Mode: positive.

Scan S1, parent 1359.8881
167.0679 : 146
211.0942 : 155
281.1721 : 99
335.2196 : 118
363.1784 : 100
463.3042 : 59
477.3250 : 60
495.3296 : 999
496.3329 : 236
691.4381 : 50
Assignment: Main product ions: 363.1784 C18H28NaO6+, 335.2196 C18H32NaO4+, 211.0942 C9H16NaO4+, 167.0679 C7H12NaO3+. Best ion formula, uncertain: C74H128NaO20+. (p = 0.61). tR 21.7 min.
Chance of each structure for C74H128O20 [M+Na]+: Misakinolide A, COC1CC(C)OC(CCC(C)C(O)C(C)C2OC(=O)C(C)=CCC(O)CC3C=CCC(CC(OC)C(C)C(O)CC(O)C(C)C(C(C)C(O)C(C)CCC4CC(OC)CC(C)O4)OC(=O)C(C)=CCC(O)CC4C=CCC(CC(OC)C(C)C(O)CC(O)C2C)O4)O3)C1 30%; other 70%

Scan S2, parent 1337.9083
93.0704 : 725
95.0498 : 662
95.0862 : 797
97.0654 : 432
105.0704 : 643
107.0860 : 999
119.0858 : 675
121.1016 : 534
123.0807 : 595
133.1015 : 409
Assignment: Assigned ions: 119.0858 C9H11+, 107.0860 C8H11+, 105.0704 C8H9+, 95.0862 C7H11+, 95.0498 C6H7O+, 93.0704 C7H9+. Best ion formula, uncertain: C74H129O20+. (p = 0.54). tR 21.7 min.
Chance of each structure for C74H128O20 [M+H]+: Misakinolide A, COC1CC(C)OC(CCC(C)C(O)C(C)C2OC(=O)C(C)=CCC(O)CC3C=CCC(CC(OC)C(C)C(O)CC(O)C(C)C(C(C)C(O)C(C)CCC4CC(OC)CC(C)O4)OC(=O)C(C)=CCC(O)CC4C=CCC(CC(OC)C(C)C(O)CC(O)C2C)O4)O3)C1 14%; other 86%

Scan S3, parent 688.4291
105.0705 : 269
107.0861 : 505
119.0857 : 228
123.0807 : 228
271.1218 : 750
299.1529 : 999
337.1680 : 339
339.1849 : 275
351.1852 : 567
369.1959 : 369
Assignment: Ranked ion formulas (unconfirmed): C32H66NO12S+ 0.64. Under C32H66NO12S+: fragments: 299.1529 C12H27O6S+, 271.1218 C10H23O6S+. tR 21.7 min.

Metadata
Source: Theonella swinhoei
Mass spectrometer: Q Exactive
Study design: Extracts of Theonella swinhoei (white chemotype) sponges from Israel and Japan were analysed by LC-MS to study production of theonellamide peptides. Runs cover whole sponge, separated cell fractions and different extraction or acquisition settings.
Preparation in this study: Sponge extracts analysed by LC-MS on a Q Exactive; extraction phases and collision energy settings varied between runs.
Study: Theonella swinhoei (white chemotype)
